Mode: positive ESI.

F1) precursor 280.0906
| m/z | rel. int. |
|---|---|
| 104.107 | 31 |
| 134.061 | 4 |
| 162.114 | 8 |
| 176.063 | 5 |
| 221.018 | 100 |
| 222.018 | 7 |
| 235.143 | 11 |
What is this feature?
Precursor loses C3H9N to 221.018. [M+Na]+ of C8H20NO6P; best candidate, uncertain: Glycero-3-phosphocholine, C[N+](C)(C)CCOP(=O)([O-])OCC(O)CO. Class: Glycerophospholipids. A better scan would help confirm this. RT 0.3 min.
Ranked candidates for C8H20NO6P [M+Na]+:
  0.53 Glycero-3-phosphocholine, C[N+](C)(C)CCOP(=O)([O-])OCC(O)CO
  0.13 beta-glycerylphosphocholine, C[N+](C)(C)CCOP(=O)([O-])OC(CO)CO
  0.34 none of these

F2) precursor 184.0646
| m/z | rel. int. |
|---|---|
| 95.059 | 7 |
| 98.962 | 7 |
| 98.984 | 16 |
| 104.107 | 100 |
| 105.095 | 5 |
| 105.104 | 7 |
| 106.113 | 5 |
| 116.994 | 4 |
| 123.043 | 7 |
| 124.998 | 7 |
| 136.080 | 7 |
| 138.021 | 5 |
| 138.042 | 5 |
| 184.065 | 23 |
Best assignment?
Precursor loses SO3 to 104.107. C5H14NO4S+; most likely C5H13NO4S as [M+H]+. No structure assigned. A better scan would help confirm this. RT 0.3 min.
Ranked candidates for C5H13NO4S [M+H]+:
  0.31 choline sulfate, C[N+](C)(C)CCOS(=O)(=O)[O-]
  0.69 none of these

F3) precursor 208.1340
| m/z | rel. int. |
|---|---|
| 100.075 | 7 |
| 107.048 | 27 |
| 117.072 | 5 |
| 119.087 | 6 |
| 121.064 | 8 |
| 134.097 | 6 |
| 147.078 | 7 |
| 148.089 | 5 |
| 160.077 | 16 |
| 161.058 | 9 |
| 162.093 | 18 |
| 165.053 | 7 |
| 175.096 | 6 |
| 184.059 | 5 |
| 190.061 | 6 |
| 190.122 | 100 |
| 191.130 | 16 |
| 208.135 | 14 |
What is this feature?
Precursor loses C2H6O to 162.093. Tentative composition C12H18NO2+. RT 0.4 min.

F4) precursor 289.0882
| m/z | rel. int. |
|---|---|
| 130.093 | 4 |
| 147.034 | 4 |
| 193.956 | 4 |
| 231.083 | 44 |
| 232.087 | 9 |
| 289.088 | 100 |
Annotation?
Tentative composition C10H18NaO8+. A better scan would help confirm this. RT 1.3 min.

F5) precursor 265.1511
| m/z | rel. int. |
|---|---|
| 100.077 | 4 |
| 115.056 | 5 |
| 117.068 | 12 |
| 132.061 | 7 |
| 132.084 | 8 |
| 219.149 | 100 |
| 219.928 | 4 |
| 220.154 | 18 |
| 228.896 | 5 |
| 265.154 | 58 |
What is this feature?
C14H21N2O3+; most likely C14H20N2O3 as [M+H]+. No structure assigned. A better scan would help confirm this. RT 1.8 min.
Ranked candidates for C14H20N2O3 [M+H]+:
  0.17 2-(butylcarbamoylamino)-3-phenylpropanoic acid, CCCCNC(=O)NC(Cc1ccccc1)C(=O)O
  0.03 2-(butan-2-ylcarbamoylamino)-3-phenylpropanoic acid, CCC(C)NC(=O)NC(Cc1ccccc1)C(=O)O
  0.80 none of these

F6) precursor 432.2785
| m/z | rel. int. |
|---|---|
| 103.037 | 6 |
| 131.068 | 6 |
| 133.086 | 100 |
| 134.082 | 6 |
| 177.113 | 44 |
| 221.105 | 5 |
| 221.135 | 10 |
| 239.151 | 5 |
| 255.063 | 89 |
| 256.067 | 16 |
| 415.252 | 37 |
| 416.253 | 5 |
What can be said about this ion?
Precursor loses NH3 to 415.252. Likely Nonaethylene glycol, OCCOCCOCCOCCOCCOCCOCCOCCOCCO (C18H38O10, [M+NH4]+). Class: Organooxygen compounds. A better scan would help confirm this. RT 2.9 min.
Ranked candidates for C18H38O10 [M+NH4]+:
  0.86 Nonaethylene glycol, OCCOCCOCCOCCOCCOCCOCCOCCOCCO
  0.14 none of these

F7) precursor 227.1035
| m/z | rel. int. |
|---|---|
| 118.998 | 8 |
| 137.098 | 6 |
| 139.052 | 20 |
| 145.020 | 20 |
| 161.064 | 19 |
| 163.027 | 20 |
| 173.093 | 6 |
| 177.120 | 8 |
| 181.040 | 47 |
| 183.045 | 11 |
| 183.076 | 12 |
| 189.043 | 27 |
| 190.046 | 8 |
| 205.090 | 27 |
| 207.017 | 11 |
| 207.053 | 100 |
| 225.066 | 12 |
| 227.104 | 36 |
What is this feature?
Tentative composition C15H15O2+. A better scan would help confirm this. Some main peaks are unassigned, so the spectrum may be mixed. RT 2.9 min.

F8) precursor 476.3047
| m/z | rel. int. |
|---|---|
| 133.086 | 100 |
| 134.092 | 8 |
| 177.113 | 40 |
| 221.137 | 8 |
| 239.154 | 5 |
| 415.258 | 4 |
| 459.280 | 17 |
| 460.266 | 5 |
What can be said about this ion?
Precursor loses NH3 to 459.280. Likely decaethylene glycol, OCCOCCOCCOCCOCCOCCOCCOCCOCCOCCO (C20H42O11, [M+NH4]+). Class: Organooxygen compounds. RT 3.0 min.
Ranked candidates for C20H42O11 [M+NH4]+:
  0.84 decaethylene glycol, OCCOCCOCCOCCOCCOCCOCCOCCOCCOCCO
  0.16 none of these

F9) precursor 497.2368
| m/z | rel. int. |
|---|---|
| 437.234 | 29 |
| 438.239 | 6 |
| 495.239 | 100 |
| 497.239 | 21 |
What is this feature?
Tentative composition C20H42KO11+. This ion alone may not settle the call. Some main peaks are unassigned, so the spectrum may be mixed. RT 3.0 min.

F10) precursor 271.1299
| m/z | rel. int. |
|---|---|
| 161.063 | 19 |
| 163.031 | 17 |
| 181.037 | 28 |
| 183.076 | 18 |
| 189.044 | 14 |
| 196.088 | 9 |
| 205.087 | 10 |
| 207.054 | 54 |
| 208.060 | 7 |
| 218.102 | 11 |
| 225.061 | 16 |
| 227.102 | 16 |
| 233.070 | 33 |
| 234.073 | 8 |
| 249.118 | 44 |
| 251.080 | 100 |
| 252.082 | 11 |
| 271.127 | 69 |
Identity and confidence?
Probably not a sample metabolite as such: calcium adduct ion, CaC9H24N2O3Na+. RT 3.1 min.

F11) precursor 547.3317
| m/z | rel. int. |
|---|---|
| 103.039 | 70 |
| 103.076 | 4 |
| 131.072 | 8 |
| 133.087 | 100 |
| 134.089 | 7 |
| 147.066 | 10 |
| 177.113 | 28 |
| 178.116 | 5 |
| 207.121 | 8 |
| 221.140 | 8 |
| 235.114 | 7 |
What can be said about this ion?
Likely dodecaethylene glycol, OCCOCCOCCOCCOCCOCCOCCOCCOCCOCCOCCOCCO (C24H50O13, [M+H]+). Class: Organooxygen compounds. RT 3.2 min.
Ranked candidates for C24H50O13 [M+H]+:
  0.81 dodecaethylene glycol, OCCOCCOCCOCCOCCOCCOCCOCCOCCOCCOCCOCCO
  0.19 none of these

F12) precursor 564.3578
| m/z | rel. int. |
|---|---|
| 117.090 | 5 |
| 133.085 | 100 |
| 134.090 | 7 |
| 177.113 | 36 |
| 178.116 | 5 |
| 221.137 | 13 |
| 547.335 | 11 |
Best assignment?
Precursor loses NH3 to 547.335. Likely dodecaethylene glycol, OCCOCCOCCOCCOCCOCCOCCOCCOCCOCCOCCOCCO (C24H50O13, [M+NH4]+). Class: Organooxygen compounds. RT 3.2 min.
Ranked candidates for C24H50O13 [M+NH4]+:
  0.89 dodecaethylene glycol, OCCOCCOCCOCCOCCOCCOCCOCCOCCOCCOCCOCCO
  0.11 none of these

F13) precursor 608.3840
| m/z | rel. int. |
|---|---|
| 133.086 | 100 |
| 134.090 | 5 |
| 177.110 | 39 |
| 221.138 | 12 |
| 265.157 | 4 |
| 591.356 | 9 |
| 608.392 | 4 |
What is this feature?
Likely HO-PEG13-OH, OCCOCCOCCOCCOCCOCCOCCOCCOCCOCCOCCOCCOCCO (C26H54O14, [M+NH4]+). Class: Organooxygen compounds. RT 3.3 min.
Ranked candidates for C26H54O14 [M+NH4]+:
  0.89 HO-PEG13-OH, OCCOCCOCCOCCOCCOCCOCCOCCOCCOCCOCCOCCOCCO
  0.11 none of these

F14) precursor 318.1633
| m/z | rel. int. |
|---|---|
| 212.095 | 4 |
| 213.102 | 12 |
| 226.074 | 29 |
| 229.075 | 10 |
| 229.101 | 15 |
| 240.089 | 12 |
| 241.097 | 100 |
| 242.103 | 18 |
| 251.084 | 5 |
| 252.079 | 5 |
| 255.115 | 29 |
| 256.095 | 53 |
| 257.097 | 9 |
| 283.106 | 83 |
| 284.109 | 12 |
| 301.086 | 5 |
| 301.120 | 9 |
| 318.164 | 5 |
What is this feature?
Probably not a sample metabolite as such: calcium adduct ion, CaC13H30N2O2S+. RT 3.3 min.

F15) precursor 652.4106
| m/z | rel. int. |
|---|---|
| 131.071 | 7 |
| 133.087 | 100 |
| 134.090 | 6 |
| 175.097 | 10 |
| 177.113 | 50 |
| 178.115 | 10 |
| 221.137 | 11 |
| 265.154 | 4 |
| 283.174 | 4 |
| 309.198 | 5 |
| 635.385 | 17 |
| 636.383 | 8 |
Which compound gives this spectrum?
Precursor loses NH3 to 635.385. [M+NH4]+ of C28H58O15; best candidate, uncertain: HO-PEG14-OH, OCCOCCOCCOCCOCCOCCOCCOCCOCCOCCOCCOCCOCCOCCO. RT 3.3 min.
Ranked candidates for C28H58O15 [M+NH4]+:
  0.51 HO-PEG14-OH, OCCOCCOCCOCCOCCOCCOCCOCCOCCOCCOCCOCCOCCOCCO
  0.49 none of these

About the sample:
Source given for the study: animalia
Mass spectrometer: maXis
Preparation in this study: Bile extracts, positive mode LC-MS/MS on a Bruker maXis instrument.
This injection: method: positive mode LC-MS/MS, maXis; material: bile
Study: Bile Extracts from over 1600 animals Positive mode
Keywords: Bile Acids, Animals, Bile Salts
